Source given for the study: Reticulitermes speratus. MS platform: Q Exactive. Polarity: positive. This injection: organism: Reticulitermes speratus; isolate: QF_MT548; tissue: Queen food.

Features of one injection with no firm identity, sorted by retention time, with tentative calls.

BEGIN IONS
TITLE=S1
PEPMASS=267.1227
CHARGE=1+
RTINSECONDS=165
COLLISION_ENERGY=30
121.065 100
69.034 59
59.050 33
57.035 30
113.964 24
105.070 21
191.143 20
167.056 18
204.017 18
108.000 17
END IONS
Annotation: Best ion formula, uncertain: C14H19O5+.
Annotated peaks: 121.065 C8H9O+ | 105.070 C8H9+ | 69.034 C4H5O+ | 59.050 C3H7O+ | 57.035 C3H5O+

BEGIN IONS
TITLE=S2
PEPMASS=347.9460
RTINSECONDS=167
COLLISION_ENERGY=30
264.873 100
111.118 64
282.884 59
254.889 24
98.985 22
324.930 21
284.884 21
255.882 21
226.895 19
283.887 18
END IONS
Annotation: Reads as inorganic or metal-containing ion.

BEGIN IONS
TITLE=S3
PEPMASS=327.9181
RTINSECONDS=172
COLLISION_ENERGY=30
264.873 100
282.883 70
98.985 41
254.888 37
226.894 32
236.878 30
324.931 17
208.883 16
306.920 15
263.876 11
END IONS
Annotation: Reads as inorganic or metal-containing ion.

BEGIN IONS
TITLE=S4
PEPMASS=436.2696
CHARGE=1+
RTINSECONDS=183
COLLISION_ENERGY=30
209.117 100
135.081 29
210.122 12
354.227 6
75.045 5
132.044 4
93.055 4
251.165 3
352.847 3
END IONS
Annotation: [M+NH4]+ of C24H34O6, probably CC(C)OCC(O)COc1ccc(C(C)(C)c2ccc(OCC(O)CO)cc2)cc1. Class: Benzene and substituted derivatives.
Candidates for C24H34O6 [M+NH4]+, with the chance of each: 0.77 CC(C)OCC(O)COc1ccc(C(C)(C)c2ccc(OCC(O)CO)cc2)cc1 | 0.23 none of these
Annotated peaks: 209.117 C12H17O3+ | 135.081 C9H11O+ | 75.045 C3H7O2+

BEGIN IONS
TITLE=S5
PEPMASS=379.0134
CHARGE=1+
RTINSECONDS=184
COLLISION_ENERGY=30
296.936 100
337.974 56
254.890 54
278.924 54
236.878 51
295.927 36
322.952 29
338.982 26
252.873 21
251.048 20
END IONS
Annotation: Reads as inorganic or metal-containing ion.

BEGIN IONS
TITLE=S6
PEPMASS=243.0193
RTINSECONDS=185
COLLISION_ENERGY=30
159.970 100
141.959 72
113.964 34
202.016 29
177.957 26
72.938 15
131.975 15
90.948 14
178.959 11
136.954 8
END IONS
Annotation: Reads as inorganic or metal-containing ion.

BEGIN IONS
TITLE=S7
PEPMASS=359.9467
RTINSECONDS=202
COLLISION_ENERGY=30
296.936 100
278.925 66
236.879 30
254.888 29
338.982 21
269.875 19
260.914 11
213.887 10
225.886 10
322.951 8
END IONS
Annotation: Reads as inorganic or metal-containing ion.

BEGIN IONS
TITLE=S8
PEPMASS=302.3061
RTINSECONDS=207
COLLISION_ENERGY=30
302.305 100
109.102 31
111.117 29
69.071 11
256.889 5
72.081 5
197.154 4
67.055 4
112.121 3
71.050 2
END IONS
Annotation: Unknown.

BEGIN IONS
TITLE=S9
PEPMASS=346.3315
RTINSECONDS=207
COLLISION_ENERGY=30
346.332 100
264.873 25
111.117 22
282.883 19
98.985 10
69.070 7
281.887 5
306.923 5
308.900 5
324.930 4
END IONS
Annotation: No annotation.

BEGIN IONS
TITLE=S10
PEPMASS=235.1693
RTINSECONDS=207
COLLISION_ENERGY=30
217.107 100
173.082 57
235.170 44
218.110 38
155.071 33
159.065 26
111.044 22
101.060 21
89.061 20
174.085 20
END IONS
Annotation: Composition C15H23O2+; not identified further. Another ion of the same compound would help confirm this. Some main peaks are unassigned, so the spectrum may be mixed. The spectrum may be mixed.

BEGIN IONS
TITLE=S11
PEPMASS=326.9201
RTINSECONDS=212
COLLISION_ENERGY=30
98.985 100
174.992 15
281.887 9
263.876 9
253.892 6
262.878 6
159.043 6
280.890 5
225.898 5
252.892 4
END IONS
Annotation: Reads as inorganic or metal-containing ion. The spectrum may be mixed.

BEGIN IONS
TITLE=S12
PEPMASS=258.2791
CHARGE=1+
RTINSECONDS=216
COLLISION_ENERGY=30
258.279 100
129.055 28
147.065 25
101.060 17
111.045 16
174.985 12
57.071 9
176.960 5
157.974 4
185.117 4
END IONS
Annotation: Unknown.

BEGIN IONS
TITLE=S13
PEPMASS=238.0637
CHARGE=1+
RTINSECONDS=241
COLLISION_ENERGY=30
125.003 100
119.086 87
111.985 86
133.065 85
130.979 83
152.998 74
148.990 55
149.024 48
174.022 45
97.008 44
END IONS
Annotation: Unknown.

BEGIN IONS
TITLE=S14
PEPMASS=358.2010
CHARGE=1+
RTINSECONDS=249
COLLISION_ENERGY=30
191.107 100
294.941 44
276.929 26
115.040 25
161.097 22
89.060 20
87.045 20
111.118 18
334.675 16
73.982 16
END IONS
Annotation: Unassigned. The spectrum may be mixed.

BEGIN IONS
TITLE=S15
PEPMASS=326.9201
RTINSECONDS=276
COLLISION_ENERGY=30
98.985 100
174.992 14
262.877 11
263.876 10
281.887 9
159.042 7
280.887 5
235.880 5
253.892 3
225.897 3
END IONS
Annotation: Reads as inorganic or metal-containing ion.
